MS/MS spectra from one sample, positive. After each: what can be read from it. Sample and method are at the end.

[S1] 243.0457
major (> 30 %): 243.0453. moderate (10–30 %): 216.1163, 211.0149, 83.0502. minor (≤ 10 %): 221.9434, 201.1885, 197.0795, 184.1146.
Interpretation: Best ion formula, uncertain: C8H12NaO7+. Another ion of the same compound would help confirm this. Eluted at 98 s.

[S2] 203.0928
major (> 30 %): 157.0506 [C7H9O4+ (C2H6O lost)]. moderate (10–30 %): 181.0148, 164.1130, 159.0037, 146.0995, 133.0487 [C5H9O4+ (C4H6O lost)], 100.9514, 87.0406.
Interpretation: Best ion formula, uncertain: C9H15O5+. May be an in-source fragment. (p = 0.71). Eluted at 234 s.

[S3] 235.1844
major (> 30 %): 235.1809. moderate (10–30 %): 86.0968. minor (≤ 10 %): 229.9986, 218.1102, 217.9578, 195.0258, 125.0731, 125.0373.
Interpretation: Small ions: 86.0968 C5H12N+. Often a marker: 86.0968 (leucine or isoleucine immonium); isomers are possible. Ranked ion formulas (unconfirmed): C11H27N2OS+ (score 0.08, explains 46%). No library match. Eluted at 266 s.

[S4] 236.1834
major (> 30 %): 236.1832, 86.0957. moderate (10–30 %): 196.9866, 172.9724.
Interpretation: Ion C14H23N2O+, likely [M+H]+ of C14H22N2O; structure open. What was isolated is the M+1 isotope of that ion. (p = 0.79). Eluted at 337 s.

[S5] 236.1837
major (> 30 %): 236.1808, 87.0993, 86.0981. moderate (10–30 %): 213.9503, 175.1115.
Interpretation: Best ion formula, uncertain: C14H23N2O+. What was isolated is the M+1 isotope of that ion. Eluted at 362 s.

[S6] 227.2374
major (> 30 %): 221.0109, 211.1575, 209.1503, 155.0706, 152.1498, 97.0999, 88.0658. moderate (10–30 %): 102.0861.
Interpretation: Best ion formula, uncertain: C15H31O+. A better scan would help confirm this. Much of the strong signal is not assigned to this ion. Eluted at 382 s.

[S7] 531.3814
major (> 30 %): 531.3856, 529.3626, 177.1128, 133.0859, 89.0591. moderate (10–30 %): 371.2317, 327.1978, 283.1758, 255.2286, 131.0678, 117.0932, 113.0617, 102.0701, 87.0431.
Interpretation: Small ions: 89.0591 C4H9O2+, 87.0431 C4H7O2+. Often a marker: 89.0591 (polyethylene glycol unit); isomers are possible. No formula scored well. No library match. Eluted at 402 s.

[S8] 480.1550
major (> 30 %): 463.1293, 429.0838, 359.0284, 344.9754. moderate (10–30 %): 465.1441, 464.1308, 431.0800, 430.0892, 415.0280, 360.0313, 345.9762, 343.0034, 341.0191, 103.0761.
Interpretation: Losses from the precursor: NH3 to 463.1293. Small ions: 103.0761 C5H11O2+. No formula scored well. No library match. Eluted at 451 s.

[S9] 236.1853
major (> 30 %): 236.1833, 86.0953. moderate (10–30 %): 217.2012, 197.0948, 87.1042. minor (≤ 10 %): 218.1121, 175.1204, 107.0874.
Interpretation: Ion C14H23N2O+, likely [M+H]+ of C14H22N2O; structure open. What was isolated is the M+1 isotope of that ion. (p = 0.73). Eluted at 486 s.

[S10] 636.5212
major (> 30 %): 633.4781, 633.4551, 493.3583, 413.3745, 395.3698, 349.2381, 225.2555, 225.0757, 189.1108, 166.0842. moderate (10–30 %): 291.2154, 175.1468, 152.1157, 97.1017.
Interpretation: Small ions: 97.1017 C7H13+. No formula scored well. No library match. Eluted at 520 s.

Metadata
Organism or sample type: Homo sapiens
Mass spectrometer: maXis
Preparation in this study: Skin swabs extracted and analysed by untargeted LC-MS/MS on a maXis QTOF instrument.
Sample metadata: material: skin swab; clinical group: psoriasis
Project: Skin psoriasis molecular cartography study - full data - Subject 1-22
Keywords: Skin, Psoriasis
